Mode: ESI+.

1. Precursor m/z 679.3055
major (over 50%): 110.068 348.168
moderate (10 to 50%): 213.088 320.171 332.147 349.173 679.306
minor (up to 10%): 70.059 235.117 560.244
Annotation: Best ion formula, uncertain: C29H43N8O11+. Retention time: 62 s.
Fragment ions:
213.088 C10H9N6+
560.244 C25H34N7O8+ (loss of C4H9NO3)
Structure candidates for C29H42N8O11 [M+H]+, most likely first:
CC(C)C(NC(=O)C1CCC(=O)N1)C(=O)NC(Cc1cnc[nH]1)C(=O)N1CCCC1C(=O)NC(CC(=O)O)C(=O)NC(C(=O)O)C(C)O (in silico) 0.11
other 0.89

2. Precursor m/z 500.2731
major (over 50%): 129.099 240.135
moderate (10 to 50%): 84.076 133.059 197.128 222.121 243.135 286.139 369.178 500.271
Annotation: Best ion formula, uncertain: C22H38N5O8+. This spectrum alone may not be enough to confirm it. Retention time: 64 s.
Fragment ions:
197.128 C10H17N2O2+
243.135 C14H17N3O+•
286.139 C12H20N3O5+
500.271 C22H38N5O8+ (precursor)

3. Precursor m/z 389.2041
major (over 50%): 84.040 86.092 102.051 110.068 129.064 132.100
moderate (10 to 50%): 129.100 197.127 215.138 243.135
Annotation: Best ion formula, uncertain: C16H29N4O7+. Retention time: 61 s.

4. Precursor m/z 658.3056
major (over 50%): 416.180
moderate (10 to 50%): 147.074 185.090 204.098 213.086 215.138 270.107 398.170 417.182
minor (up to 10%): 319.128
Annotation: [M+H]+ of C27H43N7O12; a weak lead is CC(C)CC(NC(=O)C(N)CCC(=O)O)C(=O)N1CCCC1C(=O)NC(CC(=O)O)C(=O)NCC(=O)NC(CCC(N)=O)C(=O)O or something close to it. Retention time: 66 s.
Fragment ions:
185.090 C6H11N5O2+•
213.086 C9H13N2O4+
215.138 C10H19N2O3+
270.107 C11H16N3O5+
416.180 C21H26N3O6+
Structure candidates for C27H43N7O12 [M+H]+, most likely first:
CC(C)CC(NC(=O)C(N)CCC(=O)O)C(=O)N1CCCC1C(=O)NC(CC(=O)O)C(=O)NCC(=O)NC(CCC(N)=O)C(=O)O 0.13
CCC(C)C(NC(=O)C(N)CCC(=O)O)C(=O)N1CCCC1C(=O)NC(CC(=O)O)C(=O)NCC(=O)NC(CCC(N)=O)C(=O)O (in silico) 0.06
other 0.81

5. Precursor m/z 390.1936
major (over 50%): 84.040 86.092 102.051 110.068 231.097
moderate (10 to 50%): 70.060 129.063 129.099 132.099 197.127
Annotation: No confident match or formula. Retention time: 61 s.

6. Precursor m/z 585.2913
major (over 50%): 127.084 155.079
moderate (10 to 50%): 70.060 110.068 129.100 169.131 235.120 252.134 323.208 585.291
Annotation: Best ion formula, uncertain: C25H41N6O10+. Retention time: 62 s.
Fragment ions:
155.079 C5H9N5O+•
235.120 C13H17NO3+•
252.134 C12H18N3O3+
585.291 C25H41N6O10+ (precursor)
Structure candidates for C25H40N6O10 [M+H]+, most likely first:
CC(C)C(NC(=O)C1CCCN1C(=O)C1CCCN1C(=O)CN)C(=O)NC(CO)C(=O)NC(CCC(=O)O)C(=O)O (in silico) 0.18
other 0.82

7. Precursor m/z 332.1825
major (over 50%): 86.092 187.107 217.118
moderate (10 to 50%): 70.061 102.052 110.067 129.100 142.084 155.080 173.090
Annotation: Best ion formula, uncertain: C14H26N3O6+. This spectrum alone may not be enough to confirm it. Retention time: 60 s.

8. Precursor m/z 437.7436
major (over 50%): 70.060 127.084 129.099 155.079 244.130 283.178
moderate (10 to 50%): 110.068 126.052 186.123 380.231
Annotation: Not annotated. Retention time: 61 s.

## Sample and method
Species: Homo sapiens
Mass spectrometer: maXis
Sample metadata: method: Bruker maXis Impact II, C18 reversed-phase LC-MS/MS; clinical group: cystic fibrosis; extract: ethyl acetate and methanol; material: sputum
Study: Longitudinal CF Sputum Samples
Tags: Cystic Fibrosis
Accession: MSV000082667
